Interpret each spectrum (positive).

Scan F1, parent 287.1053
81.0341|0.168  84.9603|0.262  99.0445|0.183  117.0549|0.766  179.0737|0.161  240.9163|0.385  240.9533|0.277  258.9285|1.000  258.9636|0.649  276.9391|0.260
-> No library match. No confident formula. Low-mass fragments fit 117.0549 C5H9O3+, 99.0445 C5H7O2+. Observed at 33 s.

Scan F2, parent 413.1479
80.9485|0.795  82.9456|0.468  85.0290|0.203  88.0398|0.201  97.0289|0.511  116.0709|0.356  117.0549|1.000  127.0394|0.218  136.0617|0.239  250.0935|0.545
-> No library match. No confident formula. Low-mass fragments fit 136.0617 C5H6N5+, 127.0394 C6H7O3+, 117.0549 C5H9O3+, 116.0709 C5H10NO2+, 97.0289 C5H5O2+, 88.0398 C3H6NO2+, 85.0290 C4H5O2+. Commonly read as 136.0617 (protonated adenine), though other structures fit. Observed at 35 s.

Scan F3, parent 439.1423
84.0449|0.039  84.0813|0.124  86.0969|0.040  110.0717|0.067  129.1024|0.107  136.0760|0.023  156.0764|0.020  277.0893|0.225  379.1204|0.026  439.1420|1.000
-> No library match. No confident formula. Mass differences fit C6H10O5 to 277.0893. Low-mass fragments fit 156.0764 C6H10N3O2+, 136.0760 C8H10NO+, 129.1024 C6H13N2O+, 110.0717 C5H8N3+, 86.0969 C5H12N+, 84.0813 C5H10N+, 84.0449 C4H6NO+. Commonly read as 110.0717 (histidine immonium), 86.0969 (leucine or isoleucine immonium), 84.0813 (lysine or pipecolate immonium), though other structures fit. Observed at 37 s.

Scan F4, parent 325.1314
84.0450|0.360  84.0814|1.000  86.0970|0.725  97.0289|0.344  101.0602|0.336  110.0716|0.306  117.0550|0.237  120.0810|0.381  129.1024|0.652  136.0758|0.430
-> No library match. No confident formula. Low-mass fragments fit 136.0758 C8H10NO+, 129.1024 C6H13N2O+, 120.0810 C8H10N+, 117.0550 C5H9O3+, 110.0716 C5H8N3+, 101.0602 C5H9O2+, 97.0289 C5H5O2+, 86.0970 C5H12N+, 84.0814 C5H10N+. Commonly read as 136.0758 (tyrosine immonium), 120.0810 (phenylalanine immonium), 110.0716 (histidine immonium), though other structures fit. Observed at 39 s.

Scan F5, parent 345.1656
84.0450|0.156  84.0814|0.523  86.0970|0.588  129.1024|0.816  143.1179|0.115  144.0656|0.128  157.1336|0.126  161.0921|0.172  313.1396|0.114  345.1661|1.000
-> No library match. No confident formula. Mass differences fit CH4O to 313.1396. Low-mass fragments fit 161.0921 C6H13N2O3+, 157.1336 C8H17N2O+, 144.0656 C6H10NO3+, 143.1179 C7H15N2O+, 129.1024 C6H13N2O+, 86.0970 C5H12N+. Commonly read as 86.0970 (leucine or isoleucine immonium), though other structures fit. Observed at 43 s.

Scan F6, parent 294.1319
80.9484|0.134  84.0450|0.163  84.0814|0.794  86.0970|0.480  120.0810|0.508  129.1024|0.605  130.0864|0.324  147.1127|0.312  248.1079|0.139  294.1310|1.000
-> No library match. No confident formula. Low-mass fragments fit 147.1127 C6H15N2O2+, 130.0864 C6H12NO2+, 129.1024 C6H13N2O+, 120.0810 C8H10N+, 86.0970 C5H12N+, 84.0814 C5H10N+, 84.0450 C4H6NO+. Commonly read as 120.0810 (phenylalanine immonium), 86.0970 (leucine or isoleucine immonium), 84.0814 (lysine or pipecolate immonium), though other structures fit. Observed at 44 s.

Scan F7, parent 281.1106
164.9204|0.133  263.1002|0.127[C11H16N2NaO4+ (loss of H2O)]  266.0870|1.000[C10H15N2NaO5+•]  281.1106|0.342[precursor]
-> Best ion formula, uncertain: C11H18N2NaO5+. Observed at 46 s.
Ranked candidates for C11H18N2O5 [M+Na]+: 16% COC1=C(N)CC(O)(CO)CC1=NC=C(O)CO (in silico) | 84% not listed

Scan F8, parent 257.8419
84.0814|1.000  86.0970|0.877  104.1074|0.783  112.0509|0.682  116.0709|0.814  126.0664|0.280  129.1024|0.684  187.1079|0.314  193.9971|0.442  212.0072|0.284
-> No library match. No confident formula. Observed at 47 s.

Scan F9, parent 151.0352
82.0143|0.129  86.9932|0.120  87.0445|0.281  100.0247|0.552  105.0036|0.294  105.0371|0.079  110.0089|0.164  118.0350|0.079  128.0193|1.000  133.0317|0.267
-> Reads as magnesium adduct ion (MgC5H7N2O2+). This scan alone may not settle the call. Observed at 47 s.

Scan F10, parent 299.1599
84.0814|0.078[C5H10N+]  86.0970|0.092[C5H12N+]  110.0716|0.089  164.9206|0.336  225.1231|0.056[C11H17N2O3+ (loss of C3H6O2)]  244.1054|0.052[C10H16N2O5+•]  255.0975|0.373[C11H15N2O5+ (loss of C3H8)]  259.1289|0.303[C11H19N2O5+ (loss of C3H4)]  284.1367|0.186[C13H20N2O5+•]  299.1604|1.000[precursor]
-> Best ion formula, uncertain: C14H23N2O5+. Another ion of the same compound would help confirm this. Observed at 48 s.

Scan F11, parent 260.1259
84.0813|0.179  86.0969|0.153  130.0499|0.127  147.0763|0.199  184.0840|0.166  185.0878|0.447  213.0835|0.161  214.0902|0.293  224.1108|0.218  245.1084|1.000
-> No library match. No confident formula. Low-mass fragments fit 147.0763 C5H11N2O3+, 130.0499 C5H8NO3+, 86.0969 C5H12N+, 84.0813 C5H10N+. Commonly read as 86.0969 (leucine or isoleucine immonium), 84.0813 (lysine or pipecolate immonium), though other structures fit. Observed at 51 s.

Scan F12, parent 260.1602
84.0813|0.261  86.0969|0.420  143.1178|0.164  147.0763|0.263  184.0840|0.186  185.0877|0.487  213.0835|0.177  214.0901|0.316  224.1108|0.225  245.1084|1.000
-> Composition C11H22N3O4+; not identified further. This scan alone may not settle the call. Observed at 57 s.

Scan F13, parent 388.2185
84.0449|0.356[C4H6NO+]  84.0813|0.521[C5H10N+]  86.0969|1.000[C5H12N+]  120.0809|0.248[C8H10N+]  129.1023|0.543[C6H13N2O+]  130.0499|0.312[C5H8NO3+]  143.0815|0.254[C6H11N2O2+]  147.0763|0.558[C5H11N2O3+]  196.1443|0.269[C10H18N3O+ (loss of C6H12N2O5)]  197.1284|0.237[C10H17N2O2+ (loss of C6H13N3O4)]
-> Ion C16H30N5O6+, likely [M+H]+ of C16H29N5O6; structure open. Class: Polypeptides. Observed at 67 s.
Ranked candidates for C16H29N5O6 [M+H]+: 13% Gln-Leu-Gln, CC(C)CC(NC(=O)C(N)CCC(N)=O)C(=O)NC(CCC(N)=O)C(=O)O | 87% not listed

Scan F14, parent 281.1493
84.0813|0.086[C5H10N+ (loss of C9H11NO4)]  86.0970|0.092[C5H12N+ (loss of C9H9NO4)]  91.0547|0.057[C7H7+ (loss of C7H14N2O4)]  119.0494|0.067[C8H7O+ (loss of C6H14N2O3)]  120.0810|0.121[C8H10N+ (loss of C6H11NO4)]  129.1024|0.076[C6H13N2O+ (loss of C8H8O3)]  136.0757|1.000[C8H10NO+ (loss of C6H11NO3)]  165.0546|0.132[C9H9O3+ (loss of C5H12N2O)]  182.0812|0.285[C9H12NO3+ (loss of C5H9NO)]  281.1494|0.142[precursor]
-> Ion C14H21N2O4+, likely [M+H]+ of C14H20N2O4; structure open. Class: Carboxylic acids and derivatives. Observed at 84 s.
Ranked candidates for C14H20N2O4 [M+H]+: 13% Val-Tyr, CC(C)C(N)C(=O)NC(Cc1ccc(O)cc1)C(=O)O | 9% 2-(5-aminopentanoylamino)-3-(4-hydroxyphenyl)propanoic acid, NCCCCC(=O)NC(Cc1ccc(O)cc1)C(=O)O | 6% Tyrosyl-Valine, CC(C)C(NC(=O)C(N)Cc1ccc(O)cc1)C(=O)O | 72% not listed

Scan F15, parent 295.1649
84.0450|0.077[C4H6NO+]  84.0814|0.108[C5H10N+]  86.0970|1.000[C5H12N+]  120.0810|0.184[C8H10N+ (loss of C7H13NO4)]  121.0844|0.046  129.1024|0.104[C6H13N2O+ (loss of C9H10O3)]  136.0757|0.061[C8H10NO+ (loss of C7H13NO3)]  166.0862|0.046[C9H12NO2+ (loss of C6H11NO2)]  182.0811|0.089[C9H12NO3+ (loss of C6H11NO)]  277.1387|0.067
-> Tentatively H-Leu-Tyr-OH, CC(C)CC(N)C(=O)NC(Cc1ccc(O)cc1)C(=O)O or a related isomer (C15H22N2O4, [M+H]+). Class: Carboxylic acids and derivatives. Observed at 124 s.
Ranked candidates for C15H22N2O4 [M+H]+: 54% H-Leu-Tyr-OH, CC(C)CC(N)C(=O)NC(Cc1ccc(O)cc1)C(=O)O | 11% Ile-Tyr, CCC(C)C(N)C(=O)NC(Cc1ccc(O)cc1)C(=O)O | 35% not listed

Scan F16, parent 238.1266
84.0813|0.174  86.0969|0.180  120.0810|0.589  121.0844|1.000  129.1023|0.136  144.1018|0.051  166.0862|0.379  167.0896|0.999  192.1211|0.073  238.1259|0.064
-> Composition C12H17N2O3+; not identified further. The selected precursor is its M+1 isotope peak. Observed at 134 s.

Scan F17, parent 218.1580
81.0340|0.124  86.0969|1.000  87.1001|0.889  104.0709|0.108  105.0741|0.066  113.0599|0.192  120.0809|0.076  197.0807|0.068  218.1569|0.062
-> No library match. No confident formula. Low-mass fragments fit 86.0969 C5H12N+. Commonly read as 86.0969 (leucine or isoleucine immonium), though other structures fit. Observed at 148 s.

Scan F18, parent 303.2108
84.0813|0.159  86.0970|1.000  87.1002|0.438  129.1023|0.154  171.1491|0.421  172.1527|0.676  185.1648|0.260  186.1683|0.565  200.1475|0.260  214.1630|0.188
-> Best ion formula, uncertain: C14H28N3O4+. The selected precursor is its M+1 isotope peak. Observed at 156 s.

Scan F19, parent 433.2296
86.0969|1.000[C5H12N+]  102.0553|0.148[C4H8NO2+]  159.1127|0.257[C7H15N2O2+]  173.1283|0.196[C8H17N2O2+]  176.0916|0.165[C7H14NO4+]  187.1078|0.155[C8H15N2O3+]  187.1440|0.338[C9H19N2O2+]  201.1232|0.194[C9H17N2O3+]  215.1389|0.253[C10H19N2O3+]  247.1288|0.196[C10H19N2O5+ (loss of C8H14N2O3)]
-> Ion C18H33N4O8+, likely [M+H]+ of C18H32N4O8; structure open. Observed at 161 s.

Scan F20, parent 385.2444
84.0450|0.077[C4H6NO+]  84.0813|0.149[C5H10N+]  86.0970|0.329[C5H12N+]  110.0715|0.080[C5H8N3+]  129.1023|0.117[C6H13N2O+]  169.1335|0.172[C9H17N2O+]  197.1284|0.138[C10H17N2O2+ (loss of C8H16N2O3)]  201.1232|1.000[C9H17N2O3+ (loss of C9H16N2O2)]  215.1389|0.296[C10H19N2O3+ (loss of C8H14N2O2)]  385.2452|0.107[precursor]
-> Ion C18H33N4O5+, likely [M+H]+ of C18H32N4O5; structure open. Class: Polypeptides. This scan alone may not settle the call. Observed at 171 s.

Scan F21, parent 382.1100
84.0449|0.364[C4H6NO+]  110.0715|0.421[C5H8N3+]  112.0395|0.362[C5H6NO2+]  122.0093|0.633  144.0654|1.000[C6H10NO3+]  191.0482|0.854[C6H11N2O3S+ (loss of C7H13NO3S)]  209.1395|0.231[C9H21O5+ (loss of C4H3N3OS2)]  222.0250|0.310[C7H12NO3S2+ (loss of C6H12N2O3)]  239.0515|0.408[C7H15N2O3S2+ (loss of C6H9NO3)]  293.0620|0.211[C10H17N2O4S2+ (loss of C3H7NO2)]
-> Best ion formula, uncertain: C13H24N3O6S2+. Observed at 177 s.

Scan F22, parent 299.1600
86.0969|0.049[C5H12N+]  149.0708|0.054[C8H9N2O+ (loss of C6H14O4)]  163.0864|0.092[C9H11N2O+ (loss of C5H12O4)]  208.0840|0.074[C10H12N2O3+•]  209.0918|0.035[C10H13N2O3+ (loss of C4H10O2)]  223.1075|0.162[C11H15N2O3+ (loss of C3H8O2)]  224.1152|0.156[C11H16N2O3+•]  225.1230|0.033[C11H17N2O3+ (loss of C3H6O2)]  284.1364|0.161[C13H20N2O5+•]  299.1599|1.000[precursor]
-> Best ion formula, uncertain: C14H23N2O5+. Another ion of the same compound would help confirm this. Observed at 180 s.

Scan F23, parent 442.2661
84.0450|0.196[C4H6NO+]  84.0813|0.220[C5H10N+]  86.0970|0.567[C5H12N+]  127.0867|0.221[C6H11N2O+]  129.1024|0.289[C6H13N2O+]  143.1179|0.166[C7H15N2O+]  155.0815|0.233[C7H11N2O2+]  187.1077|0.171[C8H15N2O3+]  201.1233|0.806[C9H17N2O3+]  229.1546|1.000[C11H21N2O3+]
-> Best ion formula, uncertain: C20H36N5O6+. Another ion of the same compound would help confirm this. Observed at 200 s.

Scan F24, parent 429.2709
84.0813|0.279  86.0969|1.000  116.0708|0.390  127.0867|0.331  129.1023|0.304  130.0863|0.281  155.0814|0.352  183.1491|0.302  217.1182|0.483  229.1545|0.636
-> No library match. Tentative formulas, best first: C20H37N4O6+ (score 0.13, explains 96%). Low-mass fragments fit 155.0814 C7H11N2O2+, 130.0863 C6H12NO2+, 129.1023 C6H13N2O+, 127.0867 C6H11N2O+, 116.0708 C5H10NO2+, 86.0969 C5H12N+, 84.0813 C5H10N+. Commonly read as 86.0969 (leucine or isoleucine immonium), 84.0813 (lysine or pipecolate immonium), though other structures fit. Observed at 202 s.

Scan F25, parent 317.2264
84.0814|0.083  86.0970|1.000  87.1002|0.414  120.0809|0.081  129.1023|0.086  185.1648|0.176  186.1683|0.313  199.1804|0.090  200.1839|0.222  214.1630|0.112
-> Ion C15H30N3O4+, likely [M+H]+ of C15H29N3O4; structure open. The selected precursor is its M+1 isotope peak. Observed at 203 s.

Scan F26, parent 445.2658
86.0969|1.000[C5H12N+]  116.0708|0.158[C5H10NO2+]  171.1490|0.141[C9H19N2O+]  176.0917|0.121[C7H14NO4+]  185.1647|0.315[C10H21N2O+]  213.1596|0.218[C11H21N2O2+]  215.1386|0.113[C10H19N2O3+]  229.1184|0.112[C10H17N2O4+]  233.1493|0.135[C10H21N2O4+]  247.1286|0.147[C10H19N2O5+ (loss of C10H18N2O2)]
-> Ion C20H37N4O7+, likely [M+H]+ of C20H36N4O7; structure open. Observed at 207 s.

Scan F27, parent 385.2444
84.0813|0.096[C5H10N+]  86.0970|0.334[C5H12N+]  116.0709|0.093[C5H10NO2+]  127.0867|0.184[C6H11N2O+]  129.1023|0.121[C6H13N2O+]  130.0863|0.216[C6H12NO2+]  155.0815|0.213[C7H11N2O2+]  157.1335|0.151[C8H17N2O+]  201.1233|1.000[C9H17N2O3+ (loss of C9H16N2O2)]  229.1546|0.150[C11H21N2O3+ (loss of C7H12N2O2)]
-> Best ion formula, uncertain: C18H33N4O5+. Another ion of the same compound would help confirm this. Observed at 213 s.

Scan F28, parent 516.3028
84.0449|0.221[C4H6NO+]  86.0969|1.000[C5H12N+]  116.0708|0.378[C5H10NO2+]  129.1023|0.326[C6H13N2O+]  144.0654|0.229[C6H10NO3+]  161.0920|0.273[C6H13N2O3+]  171.1490|0.258[C9H19N2O+]  215.1388|0.279[C10H19N2O3+]  229.1544|0.231[C11H21N2O3+]  243.1335|0.212[C11H19N2O4+]
-> Ion C23H42N5O8+, likely [M+H]+ of C23H41N5O8; structure open. This scan alone may not settle the call. Observed at 223 s.

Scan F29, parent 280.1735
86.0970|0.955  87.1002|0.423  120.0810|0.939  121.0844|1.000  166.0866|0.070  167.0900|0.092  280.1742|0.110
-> Composition C15H23N2O3+; not identified further. Class: Carboxylic acids and derivatives. The selected precursor is its M+1 isotope peak. Observed at 236 s.

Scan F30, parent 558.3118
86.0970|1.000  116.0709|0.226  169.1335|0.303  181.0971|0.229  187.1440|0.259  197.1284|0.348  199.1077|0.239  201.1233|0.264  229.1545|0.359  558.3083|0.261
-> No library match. No confident formula. Low-mass fragments fit 169.1335 C9H17N2O+, 116.0709 C5H10NO2+, 86.0970 C5H12N+. Commonly read as 86.0970 (leucine or isoleucine immonium), though other structures fit. Observed at 238 s.

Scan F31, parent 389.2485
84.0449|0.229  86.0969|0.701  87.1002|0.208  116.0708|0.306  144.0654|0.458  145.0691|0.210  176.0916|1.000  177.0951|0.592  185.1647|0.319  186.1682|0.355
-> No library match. No confident formula. Low-mass fragments fit 144.0654 C6H10NO3+, 116.0708 C5H10NO2+, 86.0969 C5H12N+, 84.0449 C4H6NO+. Commonly read as 86.0969 (leucine or isoleucine immonium), 84.0449 (glutamate or glutamine fragment), though other structures fit. Observed at 250 s.

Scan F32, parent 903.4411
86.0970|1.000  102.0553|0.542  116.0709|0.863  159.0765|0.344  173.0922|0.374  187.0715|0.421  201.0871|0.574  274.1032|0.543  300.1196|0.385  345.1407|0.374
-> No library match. No confident formula. Low-mass fragments fit 173.0922 C7H13N2O3+, 159.0765 C6H11N2O3+, 116.0709 C5H10NO2+, 102.0553 C4H8NO2+, 86.0970 C5H12N+. Commonly read as 86.0970 (leucine or isoleucine immonium), though other structures fit. Observed at 256 s.

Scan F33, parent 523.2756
84.0449|0.286[C4H6NO+]  86.0970|1.000[C5H12N+]  116.0709|0.441[C5H10NO2+]  120.0810|0.441[C8H10N+]  136.0757|0.975[C8H10NO+]  176.0917|0.430[C7H14NO4+]  229.1184|0.370[C10H17N2O4+]  247.1289|0.328[C10H19N2O5+]  249.1593|0.413[C14H21N2O2+]  263.1395|0.206[C14H19N2O3+]
-> Best ion formula, uncertain: C25H39N4O8+. The call may need more than this one scan. Observed at 256 s.

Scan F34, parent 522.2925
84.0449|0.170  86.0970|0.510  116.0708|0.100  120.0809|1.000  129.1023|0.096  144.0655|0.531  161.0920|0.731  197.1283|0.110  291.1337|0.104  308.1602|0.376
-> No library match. No confident formula. Low-mass fragments fit 161.0920 C6H13N2O3+, 144.0655 C6H10NO3+, 129.1023 C6H13N2O+, 120.0809 C8H10N+, 116.0708 C5H10NO2+, 86.0970 C5H12N+, 84.0449 C4H6NO+. Commonly read as 120.0809 (phenylalanine immonium), 86.0970 (leucine or isoleucine immonium), 84.0449 (glutamate or glutamine fragment), though other structures fit. Observed at 267 s.

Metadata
Source given for the study: environmental samples
Mass spectrometer: Q Exactive
Material: seawater dissolved organic matter
Method: IODA acquisition, positive mode
Data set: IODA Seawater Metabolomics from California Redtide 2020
Keywords: DOM, Redtide, California, IODA, DDA, LC-MS/MS
